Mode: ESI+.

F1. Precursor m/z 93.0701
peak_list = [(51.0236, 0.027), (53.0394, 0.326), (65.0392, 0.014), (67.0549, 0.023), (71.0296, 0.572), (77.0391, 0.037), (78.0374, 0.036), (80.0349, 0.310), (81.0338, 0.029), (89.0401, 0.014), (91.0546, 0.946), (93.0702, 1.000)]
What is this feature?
Best ion formula, uncertain: C7H9+. Possibly formed in the source. Elutes at 0.6 min. Energy setting: 30.

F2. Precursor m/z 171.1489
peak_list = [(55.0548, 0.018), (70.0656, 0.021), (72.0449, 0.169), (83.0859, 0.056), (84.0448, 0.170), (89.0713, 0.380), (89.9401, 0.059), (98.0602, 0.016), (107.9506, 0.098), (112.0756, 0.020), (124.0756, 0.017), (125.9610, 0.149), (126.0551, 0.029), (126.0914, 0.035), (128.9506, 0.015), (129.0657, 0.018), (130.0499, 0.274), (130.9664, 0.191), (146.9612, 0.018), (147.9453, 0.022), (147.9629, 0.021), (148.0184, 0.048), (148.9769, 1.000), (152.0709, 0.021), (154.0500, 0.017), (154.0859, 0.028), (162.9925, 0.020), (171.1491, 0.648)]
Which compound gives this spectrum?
Best ion formula, uncertain: C9H19N2O+. Much of the strong signal is not assigned to this ion. Elutes at 0.6 min. Energy setting: 30.

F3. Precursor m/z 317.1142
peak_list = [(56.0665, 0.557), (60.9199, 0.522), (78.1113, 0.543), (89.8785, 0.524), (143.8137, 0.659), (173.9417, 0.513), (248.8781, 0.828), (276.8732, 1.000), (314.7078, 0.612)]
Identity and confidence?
Ion formula C16H22KO4+; adduct and structure open. Another ion of the same compound would help confirm this. Much of the strong signal is not assigned to this ion. Elutes at 0.6 min. Energy setting: 30.

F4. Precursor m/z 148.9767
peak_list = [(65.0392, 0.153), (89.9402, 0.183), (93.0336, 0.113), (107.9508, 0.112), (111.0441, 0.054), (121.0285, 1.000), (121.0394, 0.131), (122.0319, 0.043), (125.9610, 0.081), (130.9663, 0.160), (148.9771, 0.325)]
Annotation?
Likely inorganic or metal-containing ion. The spectrum may be mixed. Elutes at 0.7 min. Energy setting: 30.

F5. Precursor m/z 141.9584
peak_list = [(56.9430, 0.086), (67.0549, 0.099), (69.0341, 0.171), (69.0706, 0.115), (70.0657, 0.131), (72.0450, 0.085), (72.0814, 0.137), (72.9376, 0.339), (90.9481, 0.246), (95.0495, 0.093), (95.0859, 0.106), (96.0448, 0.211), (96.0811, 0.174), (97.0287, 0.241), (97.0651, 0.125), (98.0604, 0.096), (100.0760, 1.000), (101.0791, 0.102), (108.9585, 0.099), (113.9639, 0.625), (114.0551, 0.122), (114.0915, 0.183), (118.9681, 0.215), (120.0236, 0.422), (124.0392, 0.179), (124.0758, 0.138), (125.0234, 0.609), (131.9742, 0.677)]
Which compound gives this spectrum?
Losses from the precursor: CO to 113.9639. No formula scored well. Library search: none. The spectrum may be mixed. Elutes at 0.7 min. Energy setting: 30.

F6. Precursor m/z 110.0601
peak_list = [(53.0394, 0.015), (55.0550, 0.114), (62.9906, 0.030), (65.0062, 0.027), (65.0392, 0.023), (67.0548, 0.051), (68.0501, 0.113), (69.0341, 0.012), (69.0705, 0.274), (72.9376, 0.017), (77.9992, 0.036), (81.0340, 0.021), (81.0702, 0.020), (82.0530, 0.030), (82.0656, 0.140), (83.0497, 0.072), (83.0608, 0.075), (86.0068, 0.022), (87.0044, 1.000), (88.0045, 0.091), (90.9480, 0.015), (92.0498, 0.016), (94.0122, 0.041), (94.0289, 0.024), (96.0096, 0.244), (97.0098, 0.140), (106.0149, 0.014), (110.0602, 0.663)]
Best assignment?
Ion C6H8NO+, likely [M+H]+ of C6H7NO; structure open. Much of the strong signal is not assigned to this ion. The spectrum may be mixed. Elutes at 0.7 min. Energy setting: 30.

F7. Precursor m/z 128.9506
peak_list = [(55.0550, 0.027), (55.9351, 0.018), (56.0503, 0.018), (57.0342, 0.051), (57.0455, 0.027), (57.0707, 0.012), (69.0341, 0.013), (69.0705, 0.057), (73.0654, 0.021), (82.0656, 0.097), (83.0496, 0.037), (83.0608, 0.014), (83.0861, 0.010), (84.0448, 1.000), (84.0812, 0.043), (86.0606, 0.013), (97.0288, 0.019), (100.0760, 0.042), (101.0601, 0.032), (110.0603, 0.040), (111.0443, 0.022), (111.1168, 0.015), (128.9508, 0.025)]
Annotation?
Best ion formula, uncertain: C2H3Cl2O2+. The call may need more than this one scan. Much of the strong signal is not assigned to this ion. The spectrum may be mixed. Elutes at 0.7 min. Energy setting: 30.

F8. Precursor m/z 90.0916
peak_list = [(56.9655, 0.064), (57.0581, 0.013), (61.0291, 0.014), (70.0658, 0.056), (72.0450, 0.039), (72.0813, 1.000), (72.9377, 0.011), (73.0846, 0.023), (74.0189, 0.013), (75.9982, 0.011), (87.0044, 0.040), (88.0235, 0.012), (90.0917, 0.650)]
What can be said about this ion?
[M+H]+ of C4H11NO; a weak lead is Dimethylethanolamine, CN(C)CCO or something close to it. Elutes at 0.7 min. Energy setting: 30.
Peaks: 72.0813 = C4H10N+ (loss of H2O); 90.0917 = C4H12NO+ (precursor)
Possible structures for C4H11NO [M+H]+ (probability): Dimethylethanolamine, CN(C)CCO (48%); none of these (52%)

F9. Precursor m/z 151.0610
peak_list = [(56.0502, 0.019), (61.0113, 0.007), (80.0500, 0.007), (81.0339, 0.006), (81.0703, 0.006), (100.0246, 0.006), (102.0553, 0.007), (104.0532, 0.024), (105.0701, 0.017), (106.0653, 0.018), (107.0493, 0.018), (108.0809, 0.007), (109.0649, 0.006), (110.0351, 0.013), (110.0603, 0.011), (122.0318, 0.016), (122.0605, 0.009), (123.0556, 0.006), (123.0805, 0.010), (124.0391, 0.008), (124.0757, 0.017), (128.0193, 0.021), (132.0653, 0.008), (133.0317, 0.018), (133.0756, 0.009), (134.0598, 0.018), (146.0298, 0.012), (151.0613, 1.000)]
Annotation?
Best ion formula, uncertain: C6H7N4O+. The call may need more than this one scan. Elutes at 0.6 min. Energy setting: 30.

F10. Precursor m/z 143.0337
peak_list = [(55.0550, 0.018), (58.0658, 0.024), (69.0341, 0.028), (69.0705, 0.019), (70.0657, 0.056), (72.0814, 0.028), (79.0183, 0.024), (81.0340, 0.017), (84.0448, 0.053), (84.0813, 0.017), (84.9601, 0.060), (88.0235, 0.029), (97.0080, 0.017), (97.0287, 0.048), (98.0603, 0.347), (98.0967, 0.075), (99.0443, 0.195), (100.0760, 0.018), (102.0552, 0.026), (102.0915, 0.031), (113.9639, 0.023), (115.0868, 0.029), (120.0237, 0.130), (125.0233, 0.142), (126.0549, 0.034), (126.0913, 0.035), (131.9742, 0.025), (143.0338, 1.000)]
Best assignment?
Losses from the precursor: H2O to 125.0233, CO2 to 99.0443, CH2O2 to 97.0287. By mass alone: 125.0233 C6H5O3+, 99.0443 C5H7O2+, 97.0287 C5H5O2+, 79.0183 C5H3O+, 69.0341 C4H5O+. No formula scored well. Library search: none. Elutes at 0.6 min. Energy setting: 30.

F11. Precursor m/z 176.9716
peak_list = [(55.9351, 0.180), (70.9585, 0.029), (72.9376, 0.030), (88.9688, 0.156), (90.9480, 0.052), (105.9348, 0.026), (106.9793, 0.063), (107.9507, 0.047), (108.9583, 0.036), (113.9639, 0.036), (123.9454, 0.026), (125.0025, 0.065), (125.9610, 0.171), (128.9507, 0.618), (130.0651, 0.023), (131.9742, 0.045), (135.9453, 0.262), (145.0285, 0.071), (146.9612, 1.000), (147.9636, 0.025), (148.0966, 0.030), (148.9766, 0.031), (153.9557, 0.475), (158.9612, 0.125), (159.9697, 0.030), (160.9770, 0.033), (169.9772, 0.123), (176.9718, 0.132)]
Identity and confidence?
Likely inorganic or metal-containing ion. Elutes at 0.7 min. Energy setting: 30.

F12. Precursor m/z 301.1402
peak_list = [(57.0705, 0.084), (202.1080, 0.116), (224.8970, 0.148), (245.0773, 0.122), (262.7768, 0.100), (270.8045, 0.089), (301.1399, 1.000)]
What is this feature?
Best ion formula, uncertain: C16H22NaO4+. Elutes at 0.6 min. Energy setting: 30.

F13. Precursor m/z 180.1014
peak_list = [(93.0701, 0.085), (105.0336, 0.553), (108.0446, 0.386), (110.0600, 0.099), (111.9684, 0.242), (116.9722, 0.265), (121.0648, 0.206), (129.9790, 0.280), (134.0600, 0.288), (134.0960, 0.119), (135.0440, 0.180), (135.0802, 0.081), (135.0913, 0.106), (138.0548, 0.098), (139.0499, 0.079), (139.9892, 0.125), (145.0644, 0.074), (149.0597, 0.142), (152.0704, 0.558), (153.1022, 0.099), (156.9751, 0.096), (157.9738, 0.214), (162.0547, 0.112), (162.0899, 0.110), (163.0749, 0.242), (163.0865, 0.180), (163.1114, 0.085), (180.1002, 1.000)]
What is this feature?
Losses from the precursor: NH3 to 163.0749, C2H4 to 152.0704, C2H7N to 135.0440, C2H6O to 134.0600. By mass alone: 135.0913 C8H11N2+, 134.0960 C9H12N+, 121.0648 C8H9O+, 110.0600 C6H8NO+, 108.0446 C6H6NO+, 93.0701 C7H9+. No formula scored well. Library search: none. The spectrum may be mixed. Elutes at 0.6 min. Energy setting: 30.

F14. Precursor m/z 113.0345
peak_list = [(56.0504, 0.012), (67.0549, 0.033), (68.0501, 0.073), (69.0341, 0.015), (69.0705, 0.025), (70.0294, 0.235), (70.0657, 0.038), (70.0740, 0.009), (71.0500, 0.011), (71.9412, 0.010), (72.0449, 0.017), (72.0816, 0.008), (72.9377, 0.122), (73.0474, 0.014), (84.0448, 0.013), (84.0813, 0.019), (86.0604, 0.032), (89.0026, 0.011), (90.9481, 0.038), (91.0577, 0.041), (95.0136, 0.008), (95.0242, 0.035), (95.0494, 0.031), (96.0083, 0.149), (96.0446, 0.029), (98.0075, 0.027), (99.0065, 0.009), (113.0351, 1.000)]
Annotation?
Ion C4H5N2O2+, likely [M+H]+ of C4H4N2O2; structure open. Elutes at 0.6 min. Energy setting: 30.

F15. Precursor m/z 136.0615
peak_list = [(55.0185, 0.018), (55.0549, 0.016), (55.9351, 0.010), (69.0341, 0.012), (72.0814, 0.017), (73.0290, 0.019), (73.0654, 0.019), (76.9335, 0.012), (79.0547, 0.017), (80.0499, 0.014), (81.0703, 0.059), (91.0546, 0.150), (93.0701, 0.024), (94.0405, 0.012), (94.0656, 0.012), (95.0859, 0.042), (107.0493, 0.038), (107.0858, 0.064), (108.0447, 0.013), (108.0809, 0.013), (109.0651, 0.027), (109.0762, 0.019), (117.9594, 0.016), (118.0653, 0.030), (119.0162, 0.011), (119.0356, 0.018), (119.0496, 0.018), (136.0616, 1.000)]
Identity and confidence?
Best ion formula, uncertain: C5H6N5+. The spectrum may be mixed. Elutes at 0.7 min. Energy setting: 30.

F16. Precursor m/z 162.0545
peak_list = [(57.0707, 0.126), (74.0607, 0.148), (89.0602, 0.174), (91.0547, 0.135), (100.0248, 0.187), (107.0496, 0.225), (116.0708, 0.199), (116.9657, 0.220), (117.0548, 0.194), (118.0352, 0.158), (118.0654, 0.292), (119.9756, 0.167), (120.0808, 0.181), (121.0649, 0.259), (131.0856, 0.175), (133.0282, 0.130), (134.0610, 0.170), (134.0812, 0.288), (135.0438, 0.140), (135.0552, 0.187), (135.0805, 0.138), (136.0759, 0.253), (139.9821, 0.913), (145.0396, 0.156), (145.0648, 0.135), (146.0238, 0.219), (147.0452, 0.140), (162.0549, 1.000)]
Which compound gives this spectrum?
Best ion formula, uncertain: C9H8NO2+. This scan alone may not settle the call. Much of the strong signal is not assigned to this ion. The spectrum may be mixed. Elutes at 0.6 min. Energy setting: 30.

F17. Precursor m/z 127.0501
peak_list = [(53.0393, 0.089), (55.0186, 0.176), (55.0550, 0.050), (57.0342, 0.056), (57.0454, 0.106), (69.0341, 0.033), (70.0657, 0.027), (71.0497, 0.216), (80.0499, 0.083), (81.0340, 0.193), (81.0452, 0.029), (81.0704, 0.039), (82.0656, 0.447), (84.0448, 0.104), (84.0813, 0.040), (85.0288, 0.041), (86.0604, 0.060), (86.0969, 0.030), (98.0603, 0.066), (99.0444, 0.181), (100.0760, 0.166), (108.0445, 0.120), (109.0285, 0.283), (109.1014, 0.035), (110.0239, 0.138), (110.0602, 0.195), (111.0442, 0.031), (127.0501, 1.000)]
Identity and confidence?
Ion C5H7N2O2+, likely [M+H]+ of C5H6N2O2; structure open. The spectrum may be mixed. Elutes at 0.7 min. Energy setting: 30.

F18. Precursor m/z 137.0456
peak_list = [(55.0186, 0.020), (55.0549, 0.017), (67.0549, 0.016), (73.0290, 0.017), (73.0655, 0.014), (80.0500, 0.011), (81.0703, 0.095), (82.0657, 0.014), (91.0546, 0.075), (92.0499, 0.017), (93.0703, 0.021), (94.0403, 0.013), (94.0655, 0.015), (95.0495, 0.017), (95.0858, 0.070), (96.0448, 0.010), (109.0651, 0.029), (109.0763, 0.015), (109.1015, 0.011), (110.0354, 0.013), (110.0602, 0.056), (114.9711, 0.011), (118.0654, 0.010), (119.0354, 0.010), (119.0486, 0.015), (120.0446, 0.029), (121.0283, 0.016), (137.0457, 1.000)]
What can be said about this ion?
Ion formula C5H5N4O+; adduct and structure open. Elutes at 0.6 min. Energy setting: 30.

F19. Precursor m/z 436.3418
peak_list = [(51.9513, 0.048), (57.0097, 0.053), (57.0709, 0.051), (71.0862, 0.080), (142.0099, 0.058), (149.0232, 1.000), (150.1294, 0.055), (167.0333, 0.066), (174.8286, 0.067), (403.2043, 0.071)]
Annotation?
[M+NH4]+ of C26H42O4; probably Diisononyl phthalate, CC(C)CCCCCCOC(=O)c1ccccc1C(=O)OCCCCCCC(C)C or a near isomer. This scan alone may not settle the call. Elutes at 0.6 min. Energy setting: 30.
Peaks: 57.0709 = C4H9+; 71.0862 = C5H11+; 149.0232 = C8H5O3+; 167.0333 = C8H7O4+
Possible structures for C26H42O4 [M+NH4]+ (probability): Diisononyl phthalate, CC(C)CCCCCCOC(=O)c1ccccc1C(=O)OCCCCCCC(C)C (75%); Bis(3,5,5-trimethylhexyl) phthalate, CC(CCOC(=O)c1ccccc1C(=O)OCCC(C)CC(C)(C)C)CC(C)(C)C (5%); Dinonyl phthalate, CCCCCCCCCOC(=O)c1ccccc1C(=O)OCCCCCCCCC (3%); none of these (17%)

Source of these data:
Sample origin: Mus musculus
Mass spectrometer: Thermo Q Exactive Orbitrap
Sample: time: day 21 after surgery; treatment: sham surgery; material: kidney; strain: C57BL/6; method: positive mode; chromatography: Reversed phase; ACQUITY UPLC® HSS T3 column
Study: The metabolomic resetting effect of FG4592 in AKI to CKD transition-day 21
